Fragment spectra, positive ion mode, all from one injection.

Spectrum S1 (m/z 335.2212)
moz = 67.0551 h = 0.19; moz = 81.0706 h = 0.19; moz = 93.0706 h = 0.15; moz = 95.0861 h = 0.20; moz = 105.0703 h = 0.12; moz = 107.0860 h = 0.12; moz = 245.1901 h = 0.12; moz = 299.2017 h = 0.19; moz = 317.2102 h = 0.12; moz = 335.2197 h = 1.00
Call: Tentative composition C18H32NaO4+. CE 27.5.
Annotated peaks: 67.0551 C5H7+ | 81.0706 C6H9+ | 93.0706 C7H9+ | 95.0861 C7H11+ | 105.0703 C8H9+ | 107.0860 C8H11+ | 245.1901 C17H25O+ (loss of CH7NaO3) | 317.2102 C18H30NaO3+ (loss of H2O) | 335.2197 C18H32NaO4+ precursor

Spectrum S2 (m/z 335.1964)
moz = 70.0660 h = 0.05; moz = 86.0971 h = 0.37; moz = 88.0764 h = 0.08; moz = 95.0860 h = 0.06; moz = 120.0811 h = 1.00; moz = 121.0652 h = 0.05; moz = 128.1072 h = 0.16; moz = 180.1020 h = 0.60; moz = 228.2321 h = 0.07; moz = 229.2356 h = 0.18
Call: Tentatively COC(=O)C(Cc1ccccc1)NC(=O)C(CC(C)C)NC(C)=O or a related isomer (C18H26N2O4, [M+H]+). Class: Carboxylic acids and derivatives. CE 27.5.
Annotated peaks: 70.0660 C4H8N+ | 86.0971 C5H12N+ | 88.0764 C4H10NO+ | 95.0860 C7H11+ | 120.0811 C8H10N+ | 121.0652 C8H9O+ | 128.1072 C7H14NO+ | 180.1020 C10H14NO2+
Chance of each structure for C18H26N2O4 [M+H]+: COC(=O)C(Cc1ccccc1)NC(=O)C(CC(C)C)NC(C)=O 0.59 | not listed 0.41

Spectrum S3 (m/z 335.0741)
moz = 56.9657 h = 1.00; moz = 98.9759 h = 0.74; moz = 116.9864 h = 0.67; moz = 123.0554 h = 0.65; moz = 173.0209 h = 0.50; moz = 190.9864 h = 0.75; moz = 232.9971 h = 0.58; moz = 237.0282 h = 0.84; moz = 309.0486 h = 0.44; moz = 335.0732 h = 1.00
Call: Mass differences fit C6H10O5 to 173.0209. By mass alone: 123.0554 C6H7N2O+. CE 27.5.

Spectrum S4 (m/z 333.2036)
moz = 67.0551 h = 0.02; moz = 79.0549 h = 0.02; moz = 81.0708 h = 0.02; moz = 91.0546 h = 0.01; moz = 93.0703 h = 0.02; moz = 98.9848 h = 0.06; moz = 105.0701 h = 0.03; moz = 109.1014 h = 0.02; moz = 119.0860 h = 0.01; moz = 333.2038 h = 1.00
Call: Ion C18H30NaO4+, likely [M+Na]+ of C18H30O4; structure open. CE 27.5.
Annotated peaks: 67.0551 C5H7+ | 79.0549 C6H7+ | 81.0708 C6H9+ | 91.0546 C7H7+ | 93.0703 C7H9+ | 105.0701 C8H9+ | 109.1014 C8H13+ | 119.0860 C9H11+ | 333.2038 C18H30NaO4+ precursor

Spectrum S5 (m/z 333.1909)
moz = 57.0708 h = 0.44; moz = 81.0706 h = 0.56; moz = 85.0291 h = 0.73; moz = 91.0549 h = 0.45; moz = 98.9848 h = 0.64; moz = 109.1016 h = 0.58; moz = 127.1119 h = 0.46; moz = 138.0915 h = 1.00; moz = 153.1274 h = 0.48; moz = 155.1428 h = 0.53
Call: Mass differences fit C6H12O6 to 153.1274. By mass alone: 138.0915 C8H12NO+, 127.1119 C8H15O+, 109.1016 C8H13+, 91.0549 C7H7+, 85.0291 C4H5O2+, 81.0706 C6H9+. Often a marker: 91.0549 (benzyl or tropylium); isomers are possible. CE 27.5.

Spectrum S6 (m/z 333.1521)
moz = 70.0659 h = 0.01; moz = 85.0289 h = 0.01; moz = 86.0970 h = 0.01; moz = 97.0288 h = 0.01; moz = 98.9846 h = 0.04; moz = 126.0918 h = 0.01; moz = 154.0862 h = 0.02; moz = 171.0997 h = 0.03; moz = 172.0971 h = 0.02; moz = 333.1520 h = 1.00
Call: Mass differences fit C6H10O5 to 171.0997. By mass alone: 172.0971 C8H14NO3+, 126.0918 C7H12NO+, 97.0288 C5H5O2+, 86.0970 C5H12N+, 85.0289 C4H5O2+, 70.0659 C4H8N+. Often a marker: 86.0970 (leucine or isoleucine immonium), 70.0659 (proline immonium); isomers are possible. CE 27.5.

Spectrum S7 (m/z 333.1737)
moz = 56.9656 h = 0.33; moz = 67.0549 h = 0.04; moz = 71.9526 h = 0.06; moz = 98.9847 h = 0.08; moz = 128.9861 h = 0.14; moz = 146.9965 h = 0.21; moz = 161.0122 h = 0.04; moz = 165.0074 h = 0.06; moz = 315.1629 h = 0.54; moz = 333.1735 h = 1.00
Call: Reads as calcium adduct ion (CaC18H29O3+). CE 27.5.

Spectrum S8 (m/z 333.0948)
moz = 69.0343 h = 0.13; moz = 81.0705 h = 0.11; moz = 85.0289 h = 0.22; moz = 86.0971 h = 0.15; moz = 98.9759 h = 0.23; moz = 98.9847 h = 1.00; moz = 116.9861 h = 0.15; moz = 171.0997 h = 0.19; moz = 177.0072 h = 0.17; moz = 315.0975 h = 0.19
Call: By mass alone: 86.0971 C5H12N+, 85.0289 C4H5O2+, 81.0705 C6H9+, 69.0343 C4H5O+. CE 27.5.

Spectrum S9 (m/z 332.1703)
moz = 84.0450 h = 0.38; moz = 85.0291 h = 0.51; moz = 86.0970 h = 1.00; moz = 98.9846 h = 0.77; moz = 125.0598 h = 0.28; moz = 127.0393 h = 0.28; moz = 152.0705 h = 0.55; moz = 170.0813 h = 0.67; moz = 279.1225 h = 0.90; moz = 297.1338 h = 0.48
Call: Tentative composition C15H26NO7+. CE 27.5.
Annotated peaks: 84.0450 C4H6NO+ | 85.0291 C4H5O2+ | 86.0970 C5H12N+ | 125.0598 C7H9O2+ | 127.0393 C6H7O3+ | 152.0705 C8H10NO2+ | 170.0813 C8H12NO3+ | 279.1225 C15H19O5+ (loss of 2 H2O + NH3) | 297.1338 C15H21O6+ (loss of H2O + NH3)

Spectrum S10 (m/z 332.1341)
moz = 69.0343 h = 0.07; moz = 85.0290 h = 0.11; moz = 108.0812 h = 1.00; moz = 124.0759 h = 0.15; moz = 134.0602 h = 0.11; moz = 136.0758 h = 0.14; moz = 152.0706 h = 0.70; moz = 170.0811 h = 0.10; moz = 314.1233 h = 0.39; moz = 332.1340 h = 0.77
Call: Tentatively Pyridoxine + O-Hex, Cc1ncc(COC2OC(CO)C(O)C(O)C2O)c(CO)c1O or a related isomer (C14H21NO8, [M+H]+). Class: Pyridines and derivatives. CE 27.5.
Annotated peaks: 69.0343 C4H5O+ | 85.0290 C4H5O2+ | 108.0812 C7H10N+ | 124.0759 C7H10NO+ | 134.0602 C8H8NO+ | 136.0758 C8H10NO+ | 152.0706 C8H10NO2+ | 170.0811 C8H12NO3+ | 314.1233 C14H20NO7+ (loss of H2O) | 332.1340 C14H22NO8+ precursor
Chance of each structure for C14H21NO8 [M+H]+: Pyridoxine + O-Hex, Cc1ncc(COC2OC(CO)C(O)C(O)C2O)c(CO)c1O 0.24 | Cc1ncc(COCC2OC(O)C(O)C(O)C2O)c(CO)c1O 0.06 | Cc1ncc(COC2(CO)OC(CO)C(O)C2O)c(CO)c1O 0.04 | not listed 0.66

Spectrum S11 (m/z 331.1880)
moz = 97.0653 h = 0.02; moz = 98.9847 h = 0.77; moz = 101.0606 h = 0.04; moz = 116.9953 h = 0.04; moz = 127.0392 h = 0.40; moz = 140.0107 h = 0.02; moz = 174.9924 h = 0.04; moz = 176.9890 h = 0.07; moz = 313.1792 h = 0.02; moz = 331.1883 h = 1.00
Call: Ranked ion formulas (unconfirmed): C18H28NaO4+ 0.21. By mass alone: 127.0392 C6H7O3+. CE 27.5.

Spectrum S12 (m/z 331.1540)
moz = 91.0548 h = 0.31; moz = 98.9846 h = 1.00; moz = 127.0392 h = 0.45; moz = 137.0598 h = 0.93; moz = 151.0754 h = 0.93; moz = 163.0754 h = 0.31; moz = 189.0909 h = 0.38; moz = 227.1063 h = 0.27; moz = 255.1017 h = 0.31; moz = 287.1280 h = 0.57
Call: Ion C19H23O5+, likely [M+H]+ of C19H22O5; structure open. CE 27.5.
Annotated peaks: 91.0548 C7H7+ | 127.0392 C6H7O3+ | 137.0598 C8H9O2+ | 151.0754 C9H11O2+ | 163.0754 C10H11O2+ | 189.0909 C12H13O2+ | 227.1063 C15H15O2+ | 255.1017 C16H15O3+ (loss of C3H8O2) | 287.1280 C17H19O4+ (loss of C2H4O)

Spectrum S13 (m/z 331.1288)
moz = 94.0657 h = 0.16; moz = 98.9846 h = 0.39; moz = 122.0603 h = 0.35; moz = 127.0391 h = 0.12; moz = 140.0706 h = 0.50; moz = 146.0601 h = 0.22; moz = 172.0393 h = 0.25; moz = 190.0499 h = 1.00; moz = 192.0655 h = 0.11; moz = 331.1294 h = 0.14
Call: Tentative composition C17H19N2O5+. CE 27.5.
Annotated peaks: 94.0657 C6H8N+ | 122.0603 C7H8NO+ | 127.0391 C6H7O3+ | 140.0706 C7H10NO2+ | 146.0601 C9H8NO+ | 172.0393 C10H6NO2+ | 190.0499 C10H8NO3+ | 192.0655 C10H10NO3+ | 331.1294 C17H19N2O5+ precursor

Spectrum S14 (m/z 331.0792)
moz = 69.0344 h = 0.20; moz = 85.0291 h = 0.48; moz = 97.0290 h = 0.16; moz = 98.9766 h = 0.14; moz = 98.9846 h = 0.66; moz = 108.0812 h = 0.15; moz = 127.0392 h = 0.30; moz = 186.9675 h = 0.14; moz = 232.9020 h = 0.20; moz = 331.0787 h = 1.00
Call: By mass alone: 127.0392 C6H7O3+, 108.0812 C7H10N+, 97.0290 C5H5O2+, 85.0291 C4H5O2+. CE 27.5.

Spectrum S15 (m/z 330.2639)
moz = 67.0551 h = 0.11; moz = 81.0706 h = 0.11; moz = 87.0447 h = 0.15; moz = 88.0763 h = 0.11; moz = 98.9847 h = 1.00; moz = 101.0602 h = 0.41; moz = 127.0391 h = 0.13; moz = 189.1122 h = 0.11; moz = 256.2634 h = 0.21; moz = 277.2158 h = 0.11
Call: The ion is C18H36NO4+. CE 27.5.
Annotated peaks: 67.0551 C5H7+ | 81.0706 C6H9+ | 87.0447 C4H7O2+ | 101.0602 C5H9O2+ | 127.0391 C6H7O3+ | 189.1122 C9H17O4+ | 256.2634 C16H34NO+ (loss of C2H2O3) | 277.2158 C18H29O2+ (loss of 2 H2O + NH3)

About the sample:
Source given for the study: Causonis japonica
Acquired on: Q Exactive
Dataset: Reference metabolome of Causonis japonica, several tissues, redundant spectra removed
